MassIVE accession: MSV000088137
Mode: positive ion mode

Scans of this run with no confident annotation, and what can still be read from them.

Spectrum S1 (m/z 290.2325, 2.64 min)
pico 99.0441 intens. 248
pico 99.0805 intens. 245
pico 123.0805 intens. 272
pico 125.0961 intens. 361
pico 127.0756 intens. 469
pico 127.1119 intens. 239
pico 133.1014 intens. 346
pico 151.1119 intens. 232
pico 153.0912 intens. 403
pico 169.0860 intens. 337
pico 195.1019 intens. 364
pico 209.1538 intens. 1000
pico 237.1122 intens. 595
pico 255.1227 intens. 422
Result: Best ion formula, uncertain: C15H32NO4+. Confidence 0.74.
Peak assignments: 209.1538 C13H21O2+ (loss of C2H11NO2); 153.0912 C9H13O2+; 151.1119 C10H15O+; 133.1014 C10H13+; 127.1119 C8H15O+; 127.0756 C7H11O2+; 125.0961 C8H13O+; 123.0805 C8H11O+; 99.0805 C6H11O+; 99.0441 C5H7O2+

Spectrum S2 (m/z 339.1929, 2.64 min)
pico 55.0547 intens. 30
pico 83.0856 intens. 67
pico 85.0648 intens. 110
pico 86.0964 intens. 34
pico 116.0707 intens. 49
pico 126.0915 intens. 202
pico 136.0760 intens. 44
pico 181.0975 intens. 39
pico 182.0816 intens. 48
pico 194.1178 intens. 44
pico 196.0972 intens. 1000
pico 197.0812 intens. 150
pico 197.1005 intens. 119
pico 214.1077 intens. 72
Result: By mass alone: 126.0915 C7H12NO+, 85.0648 C5H9O+, 83.0856 C6H11+. Formula: undetermined. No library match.

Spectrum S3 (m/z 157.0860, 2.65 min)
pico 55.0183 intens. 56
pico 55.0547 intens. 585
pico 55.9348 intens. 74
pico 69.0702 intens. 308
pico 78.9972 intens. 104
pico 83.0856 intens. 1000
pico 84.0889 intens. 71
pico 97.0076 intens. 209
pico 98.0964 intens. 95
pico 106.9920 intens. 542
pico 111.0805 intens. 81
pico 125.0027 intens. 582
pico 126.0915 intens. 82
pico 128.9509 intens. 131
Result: Likely formula C8H12O3 ([M+H]+, ion C8H13O3+). Confidence 0.76.
Peak assignments: 111.0805 C7H11O+ (loss of CH2O2); 83.0856 C6H11+ (loss of C2H2O3); 69.0702 C5H9+ (loss of C3H4O3); 55.0547 C4H7+; 55.0183 C3H3O+
Ranked candidates: Suberic acid, O=C(O)CCCCCCC(=O)O as [M+H-H2O]+: 19%; 4,4-dimethyloxepane-2,7-dione, CC1(C)CCC(=O)OC(=O)C1 as [M+H]+: 6%; 3-ethyl-3-methyloxane-2,6-dione, CCC1(C)CCC(=O)OC1=O as [M+H]+: 5%; 3,3-dimethyloxepane-2,7-dione, CC1(C)CCCC(=O)OC1=O as [M+H]+: 4%; oxonane-2,9-dione, O=C1CCCCCCC(=O)O1 as [M+H]+: 4%; other: 62%

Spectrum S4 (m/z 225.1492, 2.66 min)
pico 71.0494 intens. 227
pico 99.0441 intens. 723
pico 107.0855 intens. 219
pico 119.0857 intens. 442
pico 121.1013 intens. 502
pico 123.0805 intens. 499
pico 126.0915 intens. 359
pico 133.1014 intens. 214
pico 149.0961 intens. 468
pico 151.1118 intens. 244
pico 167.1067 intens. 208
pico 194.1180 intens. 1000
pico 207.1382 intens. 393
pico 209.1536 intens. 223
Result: Likely formula C13H20O3 ([M+H]+, ion C13H21O3+). Confidence 0.86.
Peak assignments: 207.1382 C13H19O2+ (loss of H2O); 167.1067 C10H15O2+ (loss of C3H6O); 151.1118 C10H15O+ (loss of C3H6O2); 149.0961 C10H13O+ (loss of C3H8O2); 133.1014 C10H13+ (loss of C3H8O3); 123.0805 C8H11O+; 121.1013 C9H13+; 119.0857 C9H11+; 107.0855 C8H11+; 99.0441 C5H7O2+; 71.0494 C4H7O+

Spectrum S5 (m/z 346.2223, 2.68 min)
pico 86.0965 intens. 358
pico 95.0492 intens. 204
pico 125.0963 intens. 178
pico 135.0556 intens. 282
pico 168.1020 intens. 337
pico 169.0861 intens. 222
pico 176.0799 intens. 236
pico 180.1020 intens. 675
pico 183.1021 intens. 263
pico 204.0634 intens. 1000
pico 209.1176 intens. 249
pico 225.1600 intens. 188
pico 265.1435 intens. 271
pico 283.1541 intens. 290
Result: Best ion formula, uncertain: C17H32NO6+. Confidence 0.57.
Peak assignments: 283.1541 C15H23O5+ (loss of C2H9NO); 265.1435 C15H21O4+ (loss of C2H11NO2); 183.1021 C10H15O3+; 180.1020 C10H14NO2+; 169.0861 C9H13O3+; 168.1020 C9H14NO2+; 125.0963 C8H13O+; 95.0492 C6H7O+; 86.0965 C5H12N+

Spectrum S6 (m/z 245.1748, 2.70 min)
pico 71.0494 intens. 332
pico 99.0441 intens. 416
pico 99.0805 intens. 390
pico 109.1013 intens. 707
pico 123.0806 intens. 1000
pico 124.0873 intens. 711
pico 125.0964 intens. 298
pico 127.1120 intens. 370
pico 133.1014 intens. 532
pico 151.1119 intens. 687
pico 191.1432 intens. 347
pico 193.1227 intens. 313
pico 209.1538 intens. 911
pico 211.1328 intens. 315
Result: Neutral losses: 2 H2O to 209.1538, 3 H2O to 191.1432. By mass alone: 127.1120 C8H15O+, 125.0964 C8H13O+, 124.0873 C6H10N3+, 109.1013 C8H13+, 99.0805 C6H11O+, 99.0441 C5H7O2+, 71.0494 C4H7O+. Formula: undetermined. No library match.

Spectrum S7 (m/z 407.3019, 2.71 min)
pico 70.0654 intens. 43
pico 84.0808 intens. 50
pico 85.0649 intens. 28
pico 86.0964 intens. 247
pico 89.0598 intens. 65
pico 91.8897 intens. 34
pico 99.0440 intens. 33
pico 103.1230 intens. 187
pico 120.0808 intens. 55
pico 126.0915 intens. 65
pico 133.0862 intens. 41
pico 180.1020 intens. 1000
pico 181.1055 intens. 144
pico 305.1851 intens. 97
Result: By mass alone: 126.0915 C7H12NO+, 120.0808 C8H10N+, 103.1230 C5H15N2+, 89.0598 C4H9O2+, 86.0964 C5H12N+. Commonly read as 86.0964 (leucine or isoleucine immonium), though other structures fit. Formula candidates: C22H39N4O3+, score 0.45. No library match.

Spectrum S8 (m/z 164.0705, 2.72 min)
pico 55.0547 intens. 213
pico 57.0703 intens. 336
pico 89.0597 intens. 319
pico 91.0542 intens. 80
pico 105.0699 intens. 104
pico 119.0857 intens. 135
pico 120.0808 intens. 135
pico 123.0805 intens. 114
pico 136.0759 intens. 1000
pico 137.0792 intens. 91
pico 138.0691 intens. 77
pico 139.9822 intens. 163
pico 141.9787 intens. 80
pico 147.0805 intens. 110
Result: Neutral losses: CO to 136.0759, CO2 to 120.0808. Formula candidates: C9H10NO2+, score 0.84. The first would be C9H9NO2 as [M+H]+. Assuming C9H10NO2+: assigned ions: 136.0759 C8H10NO+, 120.0808 C8H10N+, 105.0699 C8H9+, 91.0542 C7H7+, 55.0547 C4H7+. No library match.

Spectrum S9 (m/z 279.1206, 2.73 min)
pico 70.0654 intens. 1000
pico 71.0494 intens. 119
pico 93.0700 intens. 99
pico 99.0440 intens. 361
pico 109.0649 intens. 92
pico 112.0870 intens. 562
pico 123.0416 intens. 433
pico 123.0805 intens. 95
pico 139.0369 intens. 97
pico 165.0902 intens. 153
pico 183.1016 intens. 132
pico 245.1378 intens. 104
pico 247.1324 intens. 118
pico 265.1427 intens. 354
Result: By mass alone: 123.0805 C8H11O+, 112.0870 C5H10N3+, 109.0649 C7H9O+, 99.0440 C5H7O2+, 93.0700 C7H9+, 71.0494 C4H7O+, 70.0654 C4H8N+. Commonly read as 70.0654 (proline immonium), though other structures fit. Formula: undetermined. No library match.

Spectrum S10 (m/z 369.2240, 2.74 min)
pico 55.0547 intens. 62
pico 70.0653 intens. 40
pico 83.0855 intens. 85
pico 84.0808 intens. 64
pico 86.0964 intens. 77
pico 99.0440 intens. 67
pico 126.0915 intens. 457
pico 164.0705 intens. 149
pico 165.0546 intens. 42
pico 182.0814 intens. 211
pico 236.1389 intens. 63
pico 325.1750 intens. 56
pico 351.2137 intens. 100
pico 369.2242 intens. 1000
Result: Neutral losses: H2O to 351.2137. By mass alone: 126.0915 C7H12NO+, 99.0440 C5H7O2+, 86.0964 C5H12N+, 84.0808 C5H10N+, 83.0855 C6H11+, 70.0653 C4H8N+, 55.0547 C4H7+. Commonly read as 86.0964 (leucine or isoleucine immonium), though other structures fit. Formula: undetermined. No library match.

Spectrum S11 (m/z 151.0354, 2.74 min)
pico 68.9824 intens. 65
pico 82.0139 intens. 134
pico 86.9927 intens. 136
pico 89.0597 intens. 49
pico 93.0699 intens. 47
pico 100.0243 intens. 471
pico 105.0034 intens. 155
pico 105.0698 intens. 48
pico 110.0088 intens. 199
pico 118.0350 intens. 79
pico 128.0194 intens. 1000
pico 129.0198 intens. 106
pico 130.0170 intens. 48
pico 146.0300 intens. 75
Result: Reads as magnesium adduct ion (MgC5H7N2O2+). Confidence 0.79.

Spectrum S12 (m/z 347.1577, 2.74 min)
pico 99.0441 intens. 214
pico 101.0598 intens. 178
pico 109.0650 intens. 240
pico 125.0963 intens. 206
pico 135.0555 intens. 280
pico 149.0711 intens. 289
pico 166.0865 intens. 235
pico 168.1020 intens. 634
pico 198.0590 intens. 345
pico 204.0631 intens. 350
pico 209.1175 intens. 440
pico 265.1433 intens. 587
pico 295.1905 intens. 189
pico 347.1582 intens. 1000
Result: Best ion formula, uncertain: C16H24N2NaO5+. This ion alone may not settle the call. Confidence 0.54.
Peak assignments: 347.1582 precursor; 265.1433 C15H21O4+ (loss of CH3N2NaO); 209.1175 C12H17O3+; 204.0631 C9H11NNaO3+; 168.1020 C9H14NO2+; 166.0865 C9H12NO2+; 149.0711 C8H9N2O+; 135.0555 C7H7N2O+; 125.0963 C8H13O+; 109.0650 C7H9O+; 101.0598 C5H9O2+; 99.0441 C5H7O2+

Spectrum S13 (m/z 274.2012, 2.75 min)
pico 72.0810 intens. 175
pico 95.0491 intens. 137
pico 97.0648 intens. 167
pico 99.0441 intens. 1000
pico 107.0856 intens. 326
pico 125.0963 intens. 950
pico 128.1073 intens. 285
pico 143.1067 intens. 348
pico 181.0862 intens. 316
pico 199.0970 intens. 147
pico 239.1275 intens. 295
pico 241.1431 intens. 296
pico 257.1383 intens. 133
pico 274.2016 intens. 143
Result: Best ion formula, uncertain: C14H28NO4+. Confidence 0.89.
Peak assignments: 274.2016 precursor; 143.1067 C8H15O2+; 125.0963 C8H13O+; 107.0856 C8H11+; 99.0441 C5H7O2+; 97.0648 C6H9O+; 95.0491 C6H7O+

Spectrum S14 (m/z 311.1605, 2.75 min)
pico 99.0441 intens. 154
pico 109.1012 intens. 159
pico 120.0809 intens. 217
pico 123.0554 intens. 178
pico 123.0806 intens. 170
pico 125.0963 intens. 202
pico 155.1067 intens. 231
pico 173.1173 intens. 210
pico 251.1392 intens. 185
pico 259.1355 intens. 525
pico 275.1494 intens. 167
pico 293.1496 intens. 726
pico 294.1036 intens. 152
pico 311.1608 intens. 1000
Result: Neutral losses: H2O to 293.1496, C2H4O2 to 251.1392. By mass alone: 173.1173 C9H17O3+, 155.1067 C9H15O2+, 125.0963 C8H13O+, 123.0806 C8H11O+, 123.0554 C6H7N2O+, 120.0809 C8H10N+, 109.1012 C8H13+, 99.0441 C5H7O2+. Commonly read as 120.0809 (phenylalanine immonium), though other structures fit. Formula: undetermined. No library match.

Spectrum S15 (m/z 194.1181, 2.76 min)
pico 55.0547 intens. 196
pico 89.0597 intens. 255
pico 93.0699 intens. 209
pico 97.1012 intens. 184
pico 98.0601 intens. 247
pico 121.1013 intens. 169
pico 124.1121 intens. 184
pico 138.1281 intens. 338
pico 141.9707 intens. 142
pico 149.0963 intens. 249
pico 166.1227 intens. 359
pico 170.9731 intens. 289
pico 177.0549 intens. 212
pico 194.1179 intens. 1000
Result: Best ion formula, uncertain: C11H16NO2+. Confidence 0.74.
Peak assignments: 194.1179 precursor; 166.1227 C10H16NO+ (loss of CO); 149.0963 C10H13O+ (loss of CH3NO); 138.1281 C9H16N+ (loss of C2O2); 124.1121 C8H14N+ (loss of C3H2O2); 121.1013 C9H13+ (loss of C2H3NO2); 98.0601 C5H8NO+ (loss of C6H8O); 97.1012 C7H13+ (loss of C4H3NO2); 93.0699 C7H9+; 55.0547 C4H7+

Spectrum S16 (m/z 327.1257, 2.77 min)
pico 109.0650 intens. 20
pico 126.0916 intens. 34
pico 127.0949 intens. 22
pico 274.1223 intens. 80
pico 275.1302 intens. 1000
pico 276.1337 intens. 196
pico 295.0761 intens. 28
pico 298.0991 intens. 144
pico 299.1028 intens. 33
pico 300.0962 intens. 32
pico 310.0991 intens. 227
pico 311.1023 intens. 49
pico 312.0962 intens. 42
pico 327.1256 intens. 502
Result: Likely formula C19H19ClN2O ([M+H]+, ion C19H20ClN2O+).

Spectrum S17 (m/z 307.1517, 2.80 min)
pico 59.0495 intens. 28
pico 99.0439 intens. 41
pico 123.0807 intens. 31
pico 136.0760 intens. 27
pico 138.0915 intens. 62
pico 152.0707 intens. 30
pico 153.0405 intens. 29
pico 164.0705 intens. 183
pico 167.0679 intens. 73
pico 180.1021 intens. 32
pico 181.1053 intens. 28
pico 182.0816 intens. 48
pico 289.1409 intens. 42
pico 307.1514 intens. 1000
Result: The ion is C15H24NaO5+. This scan alone may not settle the call.

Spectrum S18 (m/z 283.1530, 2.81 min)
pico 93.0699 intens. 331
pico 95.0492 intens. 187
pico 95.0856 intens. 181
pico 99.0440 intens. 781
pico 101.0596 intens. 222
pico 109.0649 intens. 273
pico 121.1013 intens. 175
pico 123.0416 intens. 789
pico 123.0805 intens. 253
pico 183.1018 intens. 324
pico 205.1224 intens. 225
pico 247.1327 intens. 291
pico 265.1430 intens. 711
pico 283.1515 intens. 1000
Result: Neutral losses: H2O to 265.1430, 2 H2O to 247.1327, C6H10O5 to 121.1013. By mass alone: 123.0805 C8H11O+, 121.1013 C9H13+, 109.0649 C7H9O+, 101.0596 C5H9O2+, 99.0440 C5H7O2+, 95.0856 C7H11+, 95.0492 C6H7O+, 93.0699 C7H9+. Formula: undetermined. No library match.

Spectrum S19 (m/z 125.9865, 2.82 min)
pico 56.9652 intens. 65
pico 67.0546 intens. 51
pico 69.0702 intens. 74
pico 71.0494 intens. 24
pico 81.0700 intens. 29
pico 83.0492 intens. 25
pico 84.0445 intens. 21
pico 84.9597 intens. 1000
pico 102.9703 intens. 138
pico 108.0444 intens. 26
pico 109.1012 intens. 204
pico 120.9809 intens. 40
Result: Reads as calcium adduct ion (CaC3H4NO2+). Confidence 0.79.

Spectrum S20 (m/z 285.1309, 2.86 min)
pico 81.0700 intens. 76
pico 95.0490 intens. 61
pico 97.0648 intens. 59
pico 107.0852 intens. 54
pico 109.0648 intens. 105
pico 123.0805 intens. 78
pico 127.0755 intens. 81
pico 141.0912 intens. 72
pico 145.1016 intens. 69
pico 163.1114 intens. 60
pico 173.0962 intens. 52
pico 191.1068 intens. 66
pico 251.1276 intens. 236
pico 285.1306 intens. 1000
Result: By mass alone: 145.1016 C11H13+, 141.0912 C8H13O2+, 127.0755 C7H11O2+, 123.0805 C8H11O+, 109.0648 C7H9O+, 107.0852 C8H11+, 97.0648 C6H9O+, 95.0490 C6H7O+, 81.0700 C6H9+. Formula: undetermined. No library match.

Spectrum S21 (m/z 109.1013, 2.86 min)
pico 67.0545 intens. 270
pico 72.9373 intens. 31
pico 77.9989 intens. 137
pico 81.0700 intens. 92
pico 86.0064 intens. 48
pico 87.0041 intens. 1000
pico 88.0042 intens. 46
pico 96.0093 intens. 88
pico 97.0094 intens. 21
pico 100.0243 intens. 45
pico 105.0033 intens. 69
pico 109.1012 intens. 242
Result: The ion is C8H13+. This scan alone may not settle the call. Much of the strong signal is not assigned to this ion.

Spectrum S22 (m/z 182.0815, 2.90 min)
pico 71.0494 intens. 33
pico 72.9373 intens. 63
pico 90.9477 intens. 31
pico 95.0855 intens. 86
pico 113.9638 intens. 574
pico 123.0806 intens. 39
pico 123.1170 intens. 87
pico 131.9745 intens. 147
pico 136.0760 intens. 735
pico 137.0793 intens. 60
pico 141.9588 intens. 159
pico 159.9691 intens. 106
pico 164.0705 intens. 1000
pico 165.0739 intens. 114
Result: Likely formula C9H11NO3 ([M+H]+, ion C9H12NO3+). Confidence 0.90.
Peak assignments: 164.0705 C9H10NO2+ (loss of H2O); 136.0760 C8H10NO+ (loss of CH2O2); 95.0855 C7H11+ (loss of C2HNO3)

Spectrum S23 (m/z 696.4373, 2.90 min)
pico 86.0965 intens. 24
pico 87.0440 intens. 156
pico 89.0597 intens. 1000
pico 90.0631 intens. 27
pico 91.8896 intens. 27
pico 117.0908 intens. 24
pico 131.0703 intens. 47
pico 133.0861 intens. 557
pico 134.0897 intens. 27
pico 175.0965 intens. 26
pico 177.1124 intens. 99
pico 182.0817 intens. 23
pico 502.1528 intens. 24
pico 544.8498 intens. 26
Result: [M+NH4]+ of C30H62O16, probably HO-PEG15-OH, OCCOCCOCCOCCOCCOCCOCCOCCOCCOCCOCCOCCOCCOCCOCCO. Class: Organooxygen compounds. Confidence 0.88.
Peak assignments: 177.1124 C8H17O4+; 133.0861 C6H13O3+; 131.0703 C6H11O3+; 89.0597 C4H9O2+; 87.0440 C4H7O2+
Ranked candidates for C30H62O16 [M+NH4]+: HO-PEG15-OH, OCCOCCOCCOCCOCCOCCOCCOCCOCCOCCOCCOCCOCCOCCOCCO: 88%; other: 12%

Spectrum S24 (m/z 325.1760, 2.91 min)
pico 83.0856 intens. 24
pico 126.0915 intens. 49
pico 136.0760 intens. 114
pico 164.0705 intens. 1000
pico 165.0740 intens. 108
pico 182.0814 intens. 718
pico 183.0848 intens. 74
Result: Best ion formula, uncertain: C16H25N2O5+. This ion alone may not settle the call. Confidence 0.67.
Peak assignments: 182.0814 C9H12NO3+; 164.0705 C9H10NO2+; 136.0760 C8H10NO+; 126.0915 C7H12NO+

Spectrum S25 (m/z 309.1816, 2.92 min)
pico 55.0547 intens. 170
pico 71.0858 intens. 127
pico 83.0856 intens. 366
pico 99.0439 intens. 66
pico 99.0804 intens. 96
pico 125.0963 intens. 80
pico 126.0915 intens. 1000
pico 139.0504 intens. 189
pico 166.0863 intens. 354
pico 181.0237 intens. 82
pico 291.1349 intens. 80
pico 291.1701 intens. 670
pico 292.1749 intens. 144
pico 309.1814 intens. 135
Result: The ion is C16H25N2O4+. This scan alone may not settle the call. Confidence 0.90.
Peak assignments: 309.1814 precursor; 291.1701 C16H23N2O3+ (loss of H2O); 181.0237 C7H5N2O4+; 166.0863 C9H12NO2+; 139.0504 C6H7N2O2+; 126.0915 C7H12NO+; 125.0963 C8H13O+; 99.0804 C6H11O+; 99.0439 C5H7O2+; 83.0856 C6H11+; 71.0858 C5H11+; 55.0547 C4H7+

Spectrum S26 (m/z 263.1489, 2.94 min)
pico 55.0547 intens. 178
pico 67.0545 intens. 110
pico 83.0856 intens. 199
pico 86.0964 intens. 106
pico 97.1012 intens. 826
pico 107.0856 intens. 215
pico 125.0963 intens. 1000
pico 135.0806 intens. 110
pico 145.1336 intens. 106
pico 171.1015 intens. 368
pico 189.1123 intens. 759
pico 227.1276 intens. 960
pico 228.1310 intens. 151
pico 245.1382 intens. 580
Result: Neutral losses: H2O to 245.1382, 2 H2O to 227.1276, C6H12O6 to 83.0856. By mass alone: 171.1015 C9H15O3+, 145.1336 C7H17N2O+, 125.0963 C8H13O+, 97.1012 C7H13+, 86.0964 C5H12N+, 83.0856 C6H11+, 67.0545 C5H7+, 55.0547 C4H7+. Formula: undetermined. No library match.

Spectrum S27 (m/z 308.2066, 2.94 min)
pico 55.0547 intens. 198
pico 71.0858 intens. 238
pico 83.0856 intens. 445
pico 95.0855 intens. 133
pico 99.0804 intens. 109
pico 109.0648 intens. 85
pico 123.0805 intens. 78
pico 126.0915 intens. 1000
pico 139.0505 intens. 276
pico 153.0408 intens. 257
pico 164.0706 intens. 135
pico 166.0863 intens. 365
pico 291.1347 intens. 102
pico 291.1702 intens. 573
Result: Best ion formula, uncertain: C14H30NO6+. This scan alone may not settle the call. Confidence 0.78.
Peak assignments: 166.0863 C9H12NO2+; 164.0706 C9H10NO2+; 126.0915 C7H12NO+; 123.0805 C8H11O+; 109.0648 C7H9O+; 99.0804 C6H11O+; 95.0855 C7H11+; 83.0856 C6H11+; 71.0858 C5H11+; 55.0547 C4H7+

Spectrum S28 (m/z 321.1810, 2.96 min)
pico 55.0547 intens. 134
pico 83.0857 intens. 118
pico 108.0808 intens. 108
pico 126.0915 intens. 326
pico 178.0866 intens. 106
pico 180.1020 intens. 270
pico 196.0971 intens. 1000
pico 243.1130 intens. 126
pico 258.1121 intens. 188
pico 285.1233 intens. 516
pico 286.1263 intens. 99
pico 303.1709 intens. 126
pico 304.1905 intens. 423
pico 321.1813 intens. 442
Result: Best ion formula, uncertain: C17H25N2O4+. This scan alone may not settle the call. Confidence 0.79.
Peak assignments: 321.1813 precursor; 303.1709 C17H23N2O3+ (loss of H2O); 258.1121 C15H16NO3+ (loss of C2H9NO); 243.1130 C14H15N2O2+ (loss of C3H10O2); 196.0971 C10H14NO3+; 180.1020 C10H14NO2+; 178.0866 C10H12NO2+; 126.0915 C7H12NO+; 108.0808 C7H10N+; 83.0857 C6H11+; 55.0547 C4H7+

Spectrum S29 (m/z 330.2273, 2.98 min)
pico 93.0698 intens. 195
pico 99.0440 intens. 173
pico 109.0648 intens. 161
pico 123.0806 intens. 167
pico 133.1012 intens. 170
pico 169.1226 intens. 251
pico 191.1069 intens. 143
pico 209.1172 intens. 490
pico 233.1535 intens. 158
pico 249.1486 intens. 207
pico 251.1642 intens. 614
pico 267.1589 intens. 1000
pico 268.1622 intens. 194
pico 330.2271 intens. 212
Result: Likely formula C17H28O5 ([M+NH4]+, ion C17H32NO5+). Confidence 0.83.
Peak assignments: 330.2271 precursor; 267.1589 C15H23O4+ (loss of C2H9NO); 251.1642 C15H23O3+ (loss of C2H9NO2); 249.1486 C15H21O3+ (loss of C2H11NO2); 233.1535 C15H21O2+ (loss of C2H11NO3); 169.1226 C10H17O2+; 133.1012 C10H13+; 123.0806 C8H11O+; 109.0648 C7H9O+; 99.0440 C5H7O2+; 93.0698 C7H9+
Ranked candidates for C17H28O5 [M+NH4]+: Arteether, CCOC1OC2OC3(C)CCC4C(C)CCC(C1C)C24OO3: 22%; other: 78%
